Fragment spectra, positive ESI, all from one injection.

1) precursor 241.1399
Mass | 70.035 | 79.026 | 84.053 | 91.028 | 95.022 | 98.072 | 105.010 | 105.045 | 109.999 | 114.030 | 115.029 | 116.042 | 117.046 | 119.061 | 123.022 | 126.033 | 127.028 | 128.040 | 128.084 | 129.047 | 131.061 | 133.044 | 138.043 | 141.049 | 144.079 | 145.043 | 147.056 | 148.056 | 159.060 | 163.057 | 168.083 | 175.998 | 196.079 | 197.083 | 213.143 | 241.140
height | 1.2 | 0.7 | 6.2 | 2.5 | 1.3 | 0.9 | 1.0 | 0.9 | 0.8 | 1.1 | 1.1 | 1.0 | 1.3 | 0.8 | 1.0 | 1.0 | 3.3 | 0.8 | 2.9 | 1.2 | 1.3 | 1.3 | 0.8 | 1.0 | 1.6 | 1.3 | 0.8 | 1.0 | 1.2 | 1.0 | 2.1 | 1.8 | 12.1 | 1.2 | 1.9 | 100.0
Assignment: Not annotated. It comes off at 0.5 min.

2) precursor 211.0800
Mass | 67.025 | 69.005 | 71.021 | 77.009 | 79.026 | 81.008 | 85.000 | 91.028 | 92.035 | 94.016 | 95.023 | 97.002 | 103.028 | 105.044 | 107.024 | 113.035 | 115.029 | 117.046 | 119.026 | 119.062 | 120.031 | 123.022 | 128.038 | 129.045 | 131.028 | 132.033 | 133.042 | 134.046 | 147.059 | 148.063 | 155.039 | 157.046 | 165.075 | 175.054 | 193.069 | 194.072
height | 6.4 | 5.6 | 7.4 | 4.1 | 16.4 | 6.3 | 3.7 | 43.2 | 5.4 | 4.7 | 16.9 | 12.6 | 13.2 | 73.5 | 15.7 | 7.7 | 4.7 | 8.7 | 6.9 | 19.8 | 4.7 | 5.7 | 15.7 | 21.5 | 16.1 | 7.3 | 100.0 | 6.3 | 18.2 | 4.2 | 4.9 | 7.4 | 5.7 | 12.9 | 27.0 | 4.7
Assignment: Mass differences fit H2O to 193.069. Fragments with one fitting formula: 105.044 C6H5N2+. It comes off at 0.6 min.

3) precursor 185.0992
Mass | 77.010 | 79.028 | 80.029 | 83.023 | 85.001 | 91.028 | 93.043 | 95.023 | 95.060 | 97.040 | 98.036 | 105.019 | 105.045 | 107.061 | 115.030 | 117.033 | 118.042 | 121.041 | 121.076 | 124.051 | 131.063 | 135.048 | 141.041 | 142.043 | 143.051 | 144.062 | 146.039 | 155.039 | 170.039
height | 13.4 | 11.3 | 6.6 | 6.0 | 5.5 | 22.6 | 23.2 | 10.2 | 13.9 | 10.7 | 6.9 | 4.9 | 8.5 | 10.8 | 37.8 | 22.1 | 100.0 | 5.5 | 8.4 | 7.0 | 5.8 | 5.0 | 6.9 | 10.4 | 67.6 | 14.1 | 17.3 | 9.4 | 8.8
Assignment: Mass differences fit C3H6 to 143.051. It comes off at 0.7 min.

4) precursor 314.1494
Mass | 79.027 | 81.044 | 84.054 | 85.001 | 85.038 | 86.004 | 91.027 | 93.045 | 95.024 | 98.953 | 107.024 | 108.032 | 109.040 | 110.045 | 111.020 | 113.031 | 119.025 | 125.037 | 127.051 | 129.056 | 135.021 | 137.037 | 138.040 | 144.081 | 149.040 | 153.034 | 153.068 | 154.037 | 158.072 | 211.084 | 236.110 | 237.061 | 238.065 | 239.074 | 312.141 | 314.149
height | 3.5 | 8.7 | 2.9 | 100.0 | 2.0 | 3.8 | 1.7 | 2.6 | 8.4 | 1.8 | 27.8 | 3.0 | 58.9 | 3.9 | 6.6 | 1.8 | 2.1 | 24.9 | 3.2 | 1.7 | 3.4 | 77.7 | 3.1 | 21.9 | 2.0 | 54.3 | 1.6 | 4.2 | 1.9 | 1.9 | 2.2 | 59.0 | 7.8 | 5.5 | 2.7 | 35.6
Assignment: Fragments with one fitting formula: 144.081 C10H10N+, 109.040 C5H5N2O+, 95.024 C4H3N2O+. It comes off at 1.1 min.

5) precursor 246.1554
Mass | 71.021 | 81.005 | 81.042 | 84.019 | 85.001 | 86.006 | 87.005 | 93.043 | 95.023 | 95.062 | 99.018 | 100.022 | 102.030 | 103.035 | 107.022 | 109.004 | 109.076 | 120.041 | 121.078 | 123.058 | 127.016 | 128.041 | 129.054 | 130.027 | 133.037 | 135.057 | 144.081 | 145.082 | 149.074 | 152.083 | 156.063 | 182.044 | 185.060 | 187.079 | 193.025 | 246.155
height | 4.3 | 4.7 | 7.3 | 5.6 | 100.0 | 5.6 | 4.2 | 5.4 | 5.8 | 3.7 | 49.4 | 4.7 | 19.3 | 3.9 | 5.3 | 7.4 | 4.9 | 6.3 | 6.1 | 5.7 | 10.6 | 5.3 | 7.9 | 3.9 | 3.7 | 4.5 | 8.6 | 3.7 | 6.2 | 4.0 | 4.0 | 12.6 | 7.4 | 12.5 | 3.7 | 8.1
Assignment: Fragments with one fitting formula: 99.018 C3H3N2O2+. It comes off at 1.2 min.

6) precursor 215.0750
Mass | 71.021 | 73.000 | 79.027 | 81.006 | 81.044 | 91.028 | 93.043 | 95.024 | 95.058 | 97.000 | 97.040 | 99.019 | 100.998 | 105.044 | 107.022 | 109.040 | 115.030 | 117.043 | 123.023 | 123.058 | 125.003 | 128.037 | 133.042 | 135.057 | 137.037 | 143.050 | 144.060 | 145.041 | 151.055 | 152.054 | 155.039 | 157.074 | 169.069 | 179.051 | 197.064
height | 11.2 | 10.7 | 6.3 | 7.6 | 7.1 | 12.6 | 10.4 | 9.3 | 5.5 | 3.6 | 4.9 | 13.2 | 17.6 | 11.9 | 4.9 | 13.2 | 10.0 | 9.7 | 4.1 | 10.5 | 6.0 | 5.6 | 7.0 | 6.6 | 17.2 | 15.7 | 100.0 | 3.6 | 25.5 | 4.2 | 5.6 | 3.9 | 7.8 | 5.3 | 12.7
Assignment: Mass differences fit H2O to 197.064. It comes off at 1.4 min.

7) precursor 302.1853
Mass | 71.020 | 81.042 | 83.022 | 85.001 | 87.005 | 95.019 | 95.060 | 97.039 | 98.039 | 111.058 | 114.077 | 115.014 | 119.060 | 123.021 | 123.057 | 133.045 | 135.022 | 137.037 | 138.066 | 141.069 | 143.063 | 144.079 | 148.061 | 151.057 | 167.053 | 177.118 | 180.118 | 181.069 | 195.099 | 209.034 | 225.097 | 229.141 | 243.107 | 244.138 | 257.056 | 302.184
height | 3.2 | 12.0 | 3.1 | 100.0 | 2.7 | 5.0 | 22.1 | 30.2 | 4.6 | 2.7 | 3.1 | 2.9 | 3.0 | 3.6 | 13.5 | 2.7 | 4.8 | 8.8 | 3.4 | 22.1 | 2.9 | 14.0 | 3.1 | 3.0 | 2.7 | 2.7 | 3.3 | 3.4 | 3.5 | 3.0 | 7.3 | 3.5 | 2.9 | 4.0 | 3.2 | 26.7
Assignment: Fragments with one fitting formula: 97.039 C4H5N2O+, 95.060 C5H7N2+. It comes off at 1.5 min.

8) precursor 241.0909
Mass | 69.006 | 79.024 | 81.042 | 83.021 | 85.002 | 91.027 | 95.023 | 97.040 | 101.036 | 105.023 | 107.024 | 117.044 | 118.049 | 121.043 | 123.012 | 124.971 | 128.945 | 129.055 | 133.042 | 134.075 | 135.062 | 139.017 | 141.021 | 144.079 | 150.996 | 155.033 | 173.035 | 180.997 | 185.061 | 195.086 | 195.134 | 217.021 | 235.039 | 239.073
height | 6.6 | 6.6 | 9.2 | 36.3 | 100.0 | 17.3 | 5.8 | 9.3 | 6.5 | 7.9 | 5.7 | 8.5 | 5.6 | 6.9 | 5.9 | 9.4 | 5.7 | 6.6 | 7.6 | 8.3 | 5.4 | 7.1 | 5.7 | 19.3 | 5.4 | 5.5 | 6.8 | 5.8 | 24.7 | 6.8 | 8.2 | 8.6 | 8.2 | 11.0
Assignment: Fragments with one fitting formula: 129.055 C6H9O3+, 97.040 C4H5N2O+. It comes off at 1.5 min.

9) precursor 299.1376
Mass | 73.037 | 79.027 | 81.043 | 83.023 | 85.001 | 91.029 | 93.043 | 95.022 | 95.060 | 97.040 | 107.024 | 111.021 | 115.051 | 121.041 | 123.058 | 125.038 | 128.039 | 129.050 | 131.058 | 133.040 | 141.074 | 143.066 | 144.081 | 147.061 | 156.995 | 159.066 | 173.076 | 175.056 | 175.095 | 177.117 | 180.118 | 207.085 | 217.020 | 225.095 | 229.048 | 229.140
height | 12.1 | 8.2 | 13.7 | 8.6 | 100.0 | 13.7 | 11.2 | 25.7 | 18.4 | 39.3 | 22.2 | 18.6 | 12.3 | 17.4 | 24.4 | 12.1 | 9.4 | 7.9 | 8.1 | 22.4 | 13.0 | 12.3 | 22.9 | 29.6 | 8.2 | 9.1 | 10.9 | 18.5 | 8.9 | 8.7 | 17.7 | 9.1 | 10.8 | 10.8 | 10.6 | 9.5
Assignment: Fragments with one fitting formula: 144.081 C10H10N+, 97.040 C4H5N2O+, 95.060 C5H7N2+, 91.029 C5H3N2+, 83.023 C3H3N2O+. It comes off at 1.5 min.

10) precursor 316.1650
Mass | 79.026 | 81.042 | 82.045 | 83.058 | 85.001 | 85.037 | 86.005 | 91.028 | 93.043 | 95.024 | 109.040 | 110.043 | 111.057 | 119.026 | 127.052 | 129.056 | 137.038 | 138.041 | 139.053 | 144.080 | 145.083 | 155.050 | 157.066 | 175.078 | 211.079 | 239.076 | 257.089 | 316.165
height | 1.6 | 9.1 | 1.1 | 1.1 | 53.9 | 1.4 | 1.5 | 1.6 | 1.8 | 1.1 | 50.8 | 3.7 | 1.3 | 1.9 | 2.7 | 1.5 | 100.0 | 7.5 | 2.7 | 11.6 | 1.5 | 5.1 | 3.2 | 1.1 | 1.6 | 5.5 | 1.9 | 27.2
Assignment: Fragments with one fitting formula: 144.080 C10H10N+, 109.040 C5H5N2O+. It comes off at 2.2 min.

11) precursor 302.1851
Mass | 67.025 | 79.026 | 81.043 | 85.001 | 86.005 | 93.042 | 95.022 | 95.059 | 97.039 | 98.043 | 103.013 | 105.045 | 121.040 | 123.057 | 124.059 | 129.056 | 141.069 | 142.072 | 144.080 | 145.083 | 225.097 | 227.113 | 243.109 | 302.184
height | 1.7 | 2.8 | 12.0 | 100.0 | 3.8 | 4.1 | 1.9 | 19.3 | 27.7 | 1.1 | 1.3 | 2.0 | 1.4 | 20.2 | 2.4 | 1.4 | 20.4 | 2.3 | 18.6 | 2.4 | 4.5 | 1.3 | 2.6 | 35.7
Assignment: Fragments with one fitting formula: 144.080 C10H10N+, 141.069 C11H9+, 97.039 C4H5N2O+. It comes off at 2.3 min.

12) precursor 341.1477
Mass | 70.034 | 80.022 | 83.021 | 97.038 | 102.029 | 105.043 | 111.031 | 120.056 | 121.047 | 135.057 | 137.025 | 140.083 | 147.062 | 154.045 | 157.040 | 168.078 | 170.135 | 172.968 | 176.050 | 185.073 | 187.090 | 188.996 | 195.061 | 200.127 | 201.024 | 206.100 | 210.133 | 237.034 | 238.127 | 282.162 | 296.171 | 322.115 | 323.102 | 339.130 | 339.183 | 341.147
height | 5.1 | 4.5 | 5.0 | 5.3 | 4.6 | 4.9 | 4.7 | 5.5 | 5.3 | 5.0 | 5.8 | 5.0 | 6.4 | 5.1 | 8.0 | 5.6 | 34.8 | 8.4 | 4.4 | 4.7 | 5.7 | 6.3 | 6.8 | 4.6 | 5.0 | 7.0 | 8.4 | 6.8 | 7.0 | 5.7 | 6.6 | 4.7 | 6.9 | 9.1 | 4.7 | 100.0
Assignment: Mass differences fit C2H8NO4P to 200.127. It comes off at 2.3 min.

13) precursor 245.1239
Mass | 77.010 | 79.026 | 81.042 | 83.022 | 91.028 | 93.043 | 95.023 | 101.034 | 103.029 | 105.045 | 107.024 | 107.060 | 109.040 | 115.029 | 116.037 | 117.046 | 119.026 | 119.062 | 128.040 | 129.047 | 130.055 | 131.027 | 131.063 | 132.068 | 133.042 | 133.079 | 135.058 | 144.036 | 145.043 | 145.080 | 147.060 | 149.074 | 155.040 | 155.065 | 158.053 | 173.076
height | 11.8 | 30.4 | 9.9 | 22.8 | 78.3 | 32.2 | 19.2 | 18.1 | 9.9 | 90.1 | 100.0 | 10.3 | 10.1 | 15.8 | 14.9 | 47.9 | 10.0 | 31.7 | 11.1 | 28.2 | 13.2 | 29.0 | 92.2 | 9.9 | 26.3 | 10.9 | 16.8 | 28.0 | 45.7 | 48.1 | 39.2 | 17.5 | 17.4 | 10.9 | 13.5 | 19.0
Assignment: Fragments with one fitting formula: 109.040 C5H5N2O+, 107.060 C6H7N2+, 101.034 C3H5N2O2+, 95.023 C4H3N2O+. It comes off at 2.3 min.

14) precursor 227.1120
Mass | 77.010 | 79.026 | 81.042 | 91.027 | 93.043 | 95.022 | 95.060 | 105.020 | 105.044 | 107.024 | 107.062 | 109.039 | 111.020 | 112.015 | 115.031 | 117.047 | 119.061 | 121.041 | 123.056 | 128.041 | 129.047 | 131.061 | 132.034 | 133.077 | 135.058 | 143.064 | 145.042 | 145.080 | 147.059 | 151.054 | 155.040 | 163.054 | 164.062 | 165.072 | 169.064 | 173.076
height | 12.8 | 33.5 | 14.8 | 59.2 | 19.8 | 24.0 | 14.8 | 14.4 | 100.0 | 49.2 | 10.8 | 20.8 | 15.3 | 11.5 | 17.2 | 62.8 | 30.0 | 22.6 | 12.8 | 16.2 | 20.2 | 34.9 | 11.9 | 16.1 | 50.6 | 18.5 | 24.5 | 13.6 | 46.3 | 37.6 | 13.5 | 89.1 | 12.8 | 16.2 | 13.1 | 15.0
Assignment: Fragments with one fitting formula: 109.039 C5H5N2O+, 105.044 C6H5N2+, 95.060 C5H7N2+. It comes off at 2.4 min.

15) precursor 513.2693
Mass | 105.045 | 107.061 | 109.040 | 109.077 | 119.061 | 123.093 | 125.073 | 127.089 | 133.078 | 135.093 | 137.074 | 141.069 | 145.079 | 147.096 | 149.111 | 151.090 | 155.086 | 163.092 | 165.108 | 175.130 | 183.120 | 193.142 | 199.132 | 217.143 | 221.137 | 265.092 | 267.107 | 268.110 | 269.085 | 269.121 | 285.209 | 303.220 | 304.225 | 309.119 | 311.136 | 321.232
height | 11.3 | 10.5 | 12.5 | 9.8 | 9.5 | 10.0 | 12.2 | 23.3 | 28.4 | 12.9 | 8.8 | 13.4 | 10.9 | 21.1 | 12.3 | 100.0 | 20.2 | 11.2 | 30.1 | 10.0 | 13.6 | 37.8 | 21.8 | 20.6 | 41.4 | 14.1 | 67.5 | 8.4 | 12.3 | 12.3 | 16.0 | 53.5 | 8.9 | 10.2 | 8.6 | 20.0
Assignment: Fragments with one fitting formula: 155.086 C12H11+, 141.069 C11H9+, 109.040 C5H5N2O+, 107.061 C6H7N2+, 105.045 C6H5N2+. It comes off at 2.4 min.

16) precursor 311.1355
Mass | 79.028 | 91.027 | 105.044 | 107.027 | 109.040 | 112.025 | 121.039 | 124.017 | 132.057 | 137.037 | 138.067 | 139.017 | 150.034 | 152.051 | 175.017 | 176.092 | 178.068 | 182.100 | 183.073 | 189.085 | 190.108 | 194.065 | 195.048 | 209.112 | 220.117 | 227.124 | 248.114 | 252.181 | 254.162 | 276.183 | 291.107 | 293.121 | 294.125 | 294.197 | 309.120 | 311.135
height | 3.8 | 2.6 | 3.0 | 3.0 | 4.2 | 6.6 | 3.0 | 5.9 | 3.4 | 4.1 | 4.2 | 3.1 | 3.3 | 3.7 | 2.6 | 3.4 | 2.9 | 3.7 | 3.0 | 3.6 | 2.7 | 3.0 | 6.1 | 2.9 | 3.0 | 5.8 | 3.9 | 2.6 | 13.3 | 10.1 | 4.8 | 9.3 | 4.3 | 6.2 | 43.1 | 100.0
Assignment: Fragments with one fitting formula: 109.040 C5H5N2O+, 105.044 C6H5N2+. It comes off at 2.5 min.

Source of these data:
Organism or sample type: Cantharellus californicus
Mass spectrometer: impact HD
Extract: methanol
Setting: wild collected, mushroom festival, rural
Material: mushroom fruiting body tissue
Title: Mount Pisgah Mushrooms 2019 Samples
Accession: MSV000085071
